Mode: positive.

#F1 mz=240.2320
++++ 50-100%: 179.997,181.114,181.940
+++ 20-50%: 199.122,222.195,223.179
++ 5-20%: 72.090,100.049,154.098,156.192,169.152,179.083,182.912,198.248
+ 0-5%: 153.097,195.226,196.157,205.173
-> Tentative composition C15H30NO+. Much of the strong signal is not assigned to this ion. Elutes at 88.3 min.

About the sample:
Source: Homo sapiens
Acquired on: LTQ Orbitrap Velos
Method: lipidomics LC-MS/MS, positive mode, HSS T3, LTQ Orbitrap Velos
Time: 48 h
Material: primary lung fibroblasts
Treatment: mock infection (no virus)
Project: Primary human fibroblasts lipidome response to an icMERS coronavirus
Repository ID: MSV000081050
